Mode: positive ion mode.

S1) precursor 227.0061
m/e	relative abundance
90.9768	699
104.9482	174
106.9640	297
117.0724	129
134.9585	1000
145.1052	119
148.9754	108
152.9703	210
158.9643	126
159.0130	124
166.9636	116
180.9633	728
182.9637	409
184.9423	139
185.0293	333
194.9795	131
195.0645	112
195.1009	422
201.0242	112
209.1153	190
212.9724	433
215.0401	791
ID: Reads as nickel adduct ion (NiC6H12NO3Na+). Estimated probability 0.52. The spectrum may be mixed. tR 16.6 min. CE 32.

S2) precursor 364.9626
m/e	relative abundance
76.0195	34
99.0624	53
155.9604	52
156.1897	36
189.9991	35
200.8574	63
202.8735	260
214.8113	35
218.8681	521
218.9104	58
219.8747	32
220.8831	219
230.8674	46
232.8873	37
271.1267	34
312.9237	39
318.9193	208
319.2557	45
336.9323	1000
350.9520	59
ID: Likely inorganic or metal-containing ion. Estimated probability 0.80. The spectrum may be mixed. tR 16.6 min. CE 32.

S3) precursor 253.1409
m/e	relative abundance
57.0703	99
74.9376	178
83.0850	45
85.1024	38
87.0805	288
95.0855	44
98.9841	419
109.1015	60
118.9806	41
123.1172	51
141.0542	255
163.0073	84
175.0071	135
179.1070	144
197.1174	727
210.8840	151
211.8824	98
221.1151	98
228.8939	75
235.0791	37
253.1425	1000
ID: Tentative composition C12H22NaO4+. Estimated probability 0.64. The spectrum may be mixed. tR 16.6 min. CE 32.
Peaks: m/z 253.1425 precursor; m/z 221.1151 C11H18NaO3+ loss of CH4O; m/z 197.1174 C11H17O3+ loss of CH5NaO; m/z 179.1070 C11H15O2+ loss of CH7NaO2; m/z 141.0542 C7H9O3+ loss of C5H13NaO; m/z 123.1172 C9H15+ loss of C3H7NaO4; m/z 109.1015 C8H13+ loss of C4H9NaO4; m/z 95.0855 C7H11+ loss of C5H11NaO4; m/z 87.0805 C5H11O+ loss of C7H11NaO3; m/z 83.0850 C6H11+ loss of C6H11NaO4; m/z 57.0703 C4H9+ loss of C8H13NaO4
Structure candidates for C12H22O4 [M+Na]+, most likely first: Dodecanedioic acid, O=C(O)CCCCCCCCCCC(=O)O 0.40; other 0.60

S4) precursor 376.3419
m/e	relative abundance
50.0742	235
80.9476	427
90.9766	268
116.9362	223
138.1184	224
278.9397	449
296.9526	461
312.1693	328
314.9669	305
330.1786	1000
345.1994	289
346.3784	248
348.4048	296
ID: Composition C21H46NO4+; not identified further. A better scan would help confirm this. Some main peaks are unassigned, so the spectrum may be mixed. The spectrum may be mixed. tR 16.6 min. CE 32.

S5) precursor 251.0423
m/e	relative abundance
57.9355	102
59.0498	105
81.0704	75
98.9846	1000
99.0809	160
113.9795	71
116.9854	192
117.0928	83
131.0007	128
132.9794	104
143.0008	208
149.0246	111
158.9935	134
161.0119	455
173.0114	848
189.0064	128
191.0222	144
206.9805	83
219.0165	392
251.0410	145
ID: Likely metal adduct ion. Estimated probability 0.53. The spectrum may be mixed. tR 16.6 min. CE 32.

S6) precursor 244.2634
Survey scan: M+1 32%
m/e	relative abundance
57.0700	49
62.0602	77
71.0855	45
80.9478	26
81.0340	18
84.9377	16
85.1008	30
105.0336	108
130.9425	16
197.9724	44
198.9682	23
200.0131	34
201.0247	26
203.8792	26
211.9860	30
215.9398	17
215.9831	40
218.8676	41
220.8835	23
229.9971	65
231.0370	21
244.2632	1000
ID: Ion C15H34NO+, likely [M+H]+ of C15H33NO; structure open. tR 16.6 min. CE 32.

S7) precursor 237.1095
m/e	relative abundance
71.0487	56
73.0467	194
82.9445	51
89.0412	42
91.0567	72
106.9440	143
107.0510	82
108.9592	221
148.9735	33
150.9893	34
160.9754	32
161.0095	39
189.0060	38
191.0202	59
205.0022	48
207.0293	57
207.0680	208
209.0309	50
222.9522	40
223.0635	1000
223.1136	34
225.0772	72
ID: Likely siloxane background ion. Estimated probability 0.95. The spectrum may be mixed. tR 16.6 min. CE 32.

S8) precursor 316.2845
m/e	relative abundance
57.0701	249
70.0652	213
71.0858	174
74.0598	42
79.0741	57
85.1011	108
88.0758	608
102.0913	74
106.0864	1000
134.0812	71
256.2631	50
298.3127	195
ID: Ion C18H38NO3+, likely [M+H]+ of C18H37NO3; structure open. Estimated probability 0.70. The spectrum may be mixed. tR 16.6 min. CE 32.
Peaks: m/z 256.2631 C16H34NO+ loss of C2H4O2; m/z 134.0812 C5H12NO3+ loss of C13H26; m/z 106.0864 C4H12NO2+; m/z 102.0913 C5H12NO+; m/z 88.0758 C4H10NO+; m/z 85.1011 C6H13+; m/z 74.0598 C3H8NO+; m/z 71.0858 C5H11+; m/z 70.0652 C4H8N+; m/z 57.0701 C4H9+
Structure candidates for C18H37NO3 [M+H]+, most likely first: N,N-bis(2-hydroxyethyl)tetradecanamide, CCCCCCCCCCCCCC(=O)N(CCO)CCO 0.25; other 0.75

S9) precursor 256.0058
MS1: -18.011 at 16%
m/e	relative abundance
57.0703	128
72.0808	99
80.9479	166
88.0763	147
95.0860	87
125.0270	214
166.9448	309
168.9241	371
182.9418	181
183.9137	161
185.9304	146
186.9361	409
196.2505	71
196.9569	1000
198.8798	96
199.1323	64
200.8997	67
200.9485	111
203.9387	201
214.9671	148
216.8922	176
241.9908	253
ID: Likely inorganic or metal-containing ion. Estimated probability 0.80. tR 16.6 min. CE 32.

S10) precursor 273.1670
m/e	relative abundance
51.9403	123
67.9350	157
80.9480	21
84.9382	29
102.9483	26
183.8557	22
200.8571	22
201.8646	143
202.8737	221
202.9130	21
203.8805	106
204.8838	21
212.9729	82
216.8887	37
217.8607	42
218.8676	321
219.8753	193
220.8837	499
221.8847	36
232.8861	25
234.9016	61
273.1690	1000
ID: Likely inorganic or metal-containing ion. Estimated probability 0.80. The spectrum may be mixed. tR 16.6 min. CE 32.

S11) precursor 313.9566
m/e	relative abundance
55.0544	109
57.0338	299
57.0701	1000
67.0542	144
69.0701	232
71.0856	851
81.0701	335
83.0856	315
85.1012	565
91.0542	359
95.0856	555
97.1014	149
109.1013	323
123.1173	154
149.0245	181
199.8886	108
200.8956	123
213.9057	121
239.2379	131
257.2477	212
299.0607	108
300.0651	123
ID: Low-mass fragments fit 109.1013 C8H13+, 97.1014 C7H13+, 95.0856 C7H11+, 91.0542 C7H7+, 85.1012 C6H13+, 83.0856 C6H11+, 81.0701 C6H9+, 71.0856 C5H11+, 69.0701 C5H9+, 67.0542 C5H7+, 57.0701 C4H9+, 57.0338 C3H5O+, 55.0544 C4H7+. Possible markers: 91.0542 (benzyl or tropylium). The spectrum may be mixed. tR 16.6 min. CE 32.

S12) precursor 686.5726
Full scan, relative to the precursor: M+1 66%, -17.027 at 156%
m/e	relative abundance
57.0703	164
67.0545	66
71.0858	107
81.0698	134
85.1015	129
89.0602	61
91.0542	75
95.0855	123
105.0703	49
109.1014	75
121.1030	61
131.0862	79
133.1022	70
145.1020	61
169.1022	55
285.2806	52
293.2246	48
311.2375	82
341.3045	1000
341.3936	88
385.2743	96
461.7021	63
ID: Tentative composition C43H76NO5+. tR 16.6 min. CE 32.
Peaks: m/z 385.2743 C25H37O3+; m/z 341.3045 C21H41O3+; m/z 311.2375 C22H31O+; m/z 169.1022 C13H13+; m/z 145.1020 C11H13+; m/z 133.1022 C10H13+; m/z 131.0862 C10H11+; m/z 109.1014 C8H13+; m/z 105.0703 C8H9+; m/z 95.0855 C7H11+; m/z 91.0542 C7H7+; m/z 85.1015 C6H13+; m/z 81.0698 C6H9+; m/z 71.0858 C5H11+; m/z 67.0545 C5H7+; m/z 57.0703 C4H9+

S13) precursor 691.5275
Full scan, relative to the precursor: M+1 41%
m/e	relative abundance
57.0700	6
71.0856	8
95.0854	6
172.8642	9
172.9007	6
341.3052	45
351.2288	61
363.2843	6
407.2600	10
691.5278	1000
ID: Tentative composition C43H72NaO5+. tR 16.7 min. CE 32.
Peaks: m/z 691.5278 precursor; m/z 351.2288 C22H32NaO2+; m/z 341.3052 C21H41O3+; m/z 95.0854 C7H11+; m/z 71.0856 C5H11+; m/z 57.0700 C4H9+

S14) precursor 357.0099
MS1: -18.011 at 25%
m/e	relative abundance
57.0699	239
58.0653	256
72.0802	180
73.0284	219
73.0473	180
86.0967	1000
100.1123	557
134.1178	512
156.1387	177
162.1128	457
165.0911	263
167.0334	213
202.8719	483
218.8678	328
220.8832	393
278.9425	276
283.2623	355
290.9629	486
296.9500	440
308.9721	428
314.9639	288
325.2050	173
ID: Likely inorganic or metal-containing ion. A better scan would help confirm this. Estimated probability 0.78. tR 16.7 min. CE 32.

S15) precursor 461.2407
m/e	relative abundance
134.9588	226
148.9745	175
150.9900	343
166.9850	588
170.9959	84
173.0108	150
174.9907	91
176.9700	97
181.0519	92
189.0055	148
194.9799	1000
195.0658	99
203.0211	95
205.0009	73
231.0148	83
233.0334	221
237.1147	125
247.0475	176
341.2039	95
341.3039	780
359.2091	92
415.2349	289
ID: Losses from the precursor: CH2O2 to 415.2349. tR 16.7 min. CE 32.

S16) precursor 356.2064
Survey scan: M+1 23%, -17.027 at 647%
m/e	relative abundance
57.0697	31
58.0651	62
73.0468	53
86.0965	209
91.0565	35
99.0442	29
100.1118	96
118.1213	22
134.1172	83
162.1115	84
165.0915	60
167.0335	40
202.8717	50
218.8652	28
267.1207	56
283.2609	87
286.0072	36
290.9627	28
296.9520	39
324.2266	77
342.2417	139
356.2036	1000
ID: Low-mass fragments fit 165.0915 C10H13O2+, 134.1172 C6H16NO2+, 100.1118 C6H14N+, 99.0442 C5H7O2+, 86.0965 C5H12N+, 58.0651 C3H8N+, 57.0697 C4H9+. Possible markers: 86.0965 (leucine or isoleucine immonium). tR 16.7 min. CE 32.

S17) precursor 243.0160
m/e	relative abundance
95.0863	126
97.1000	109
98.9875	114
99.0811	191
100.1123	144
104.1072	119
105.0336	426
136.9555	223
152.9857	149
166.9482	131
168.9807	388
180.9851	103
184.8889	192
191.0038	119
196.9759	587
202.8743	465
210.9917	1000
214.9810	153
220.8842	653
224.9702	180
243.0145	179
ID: Likely inorganic or metal-containing ion. Estimated probability 0.80. The spectrum may be mixed. tR 16.7 min. CE 32.

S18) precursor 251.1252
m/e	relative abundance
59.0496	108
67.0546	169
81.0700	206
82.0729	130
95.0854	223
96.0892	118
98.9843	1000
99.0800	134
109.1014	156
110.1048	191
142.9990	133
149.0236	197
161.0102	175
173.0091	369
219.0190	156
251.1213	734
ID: Low-mass fragments fit 109.1014 C8H13+, 95.0854 C7H11+, 81.0700 C6H9+, 67.0546 C5H7+, 59.0496 C3H7O+. The spectrum may be mixed. tR 16.7 min. CE 32.

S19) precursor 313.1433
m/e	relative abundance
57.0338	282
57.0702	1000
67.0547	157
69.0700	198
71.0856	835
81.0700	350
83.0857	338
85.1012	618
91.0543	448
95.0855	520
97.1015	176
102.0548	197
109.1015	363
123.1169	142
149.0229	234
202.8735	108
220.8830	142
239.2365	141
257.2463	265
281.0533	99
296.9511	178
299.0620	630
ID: Ion C19H21O4+, likely [M+H]+ of C19H20O4; structure open. Estimated probability 0.74. The spectrum may be mixed. tR 16.7 min. CE 32.
Peaks: m/z 149.0229 C8H5O3+ loss of C11H16O; m/z 123.1169 C9H15+ loss of C10H6O4; m/z 109.1015 C8H13+; m/z 97.1015 C7H13+; m/z 95.0855 C7H11+; m/z 91.0543 C7H7+; m/z 85.1012 C6H13+; m/z 83.0857 C6H11+; m/z 81.0700 C6H9+; m/z 71.0856 C5H11+; m/z 69.0700 C5H9+; m/z 67.0547 C5H7+; m/z 57.0702 C4H9+; m/z 57.0338 C3H5O+

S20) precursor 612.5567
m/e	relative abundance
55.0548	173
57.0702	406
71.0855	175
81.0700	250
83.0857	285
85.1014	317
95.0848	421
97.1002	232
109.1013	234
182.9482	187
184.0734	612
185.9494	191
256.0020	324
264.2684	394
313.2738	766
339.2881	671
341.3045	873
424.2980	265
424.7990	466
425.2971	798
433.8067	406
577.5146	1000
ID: Low-mass fragments fit 109.1013 C8H13+, 85.1014 C6H13+, 83.0857 C6H11+, 81.0700 C6H9+, 71.0855 C5H11+, 57.0702 C4H9+, 55.0548 C4H7+. tR 16.7 min. CE 32.

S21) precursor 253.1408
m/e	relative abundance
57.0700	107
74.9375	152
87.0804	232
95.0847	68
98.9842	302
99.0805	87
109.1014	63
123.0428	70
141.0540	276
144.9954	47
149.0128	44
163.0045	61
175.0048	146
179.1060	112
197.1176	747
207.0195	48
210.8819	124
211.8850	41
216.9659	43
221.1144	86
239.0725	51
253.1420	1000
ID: Low-mass fragments fit 109.1014 C8H13+, 99.0805 C6H11O+, 87.0804 C5H11O+, 57.0700 C4H9+. The spectrum may be mixed. tR 16.7 min. CE 32.

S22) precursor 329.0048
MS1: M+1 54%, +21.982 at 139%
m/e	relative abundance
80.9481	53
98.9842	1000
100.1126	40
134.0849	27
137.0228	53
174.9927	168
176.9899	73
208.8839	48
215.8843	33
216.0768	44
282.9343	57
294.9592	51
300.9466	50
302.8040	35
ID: Likely inorganic or metal-containing ion. Estimated probability 0.80. tR 16.7 min. CE 32.

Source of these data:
Instrument: Thermo Q Exactive HF-X Orbitrap
Preparation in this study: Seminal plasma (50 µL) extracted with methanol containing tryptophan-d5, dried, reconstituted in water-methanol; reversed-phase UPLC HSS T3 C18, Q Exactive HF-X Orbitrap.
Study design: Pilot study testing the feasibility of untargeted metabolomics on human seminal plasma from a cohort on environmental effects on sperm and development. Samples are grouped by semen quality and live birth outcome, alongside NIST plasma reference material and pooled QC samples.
Run type: pooled QC
This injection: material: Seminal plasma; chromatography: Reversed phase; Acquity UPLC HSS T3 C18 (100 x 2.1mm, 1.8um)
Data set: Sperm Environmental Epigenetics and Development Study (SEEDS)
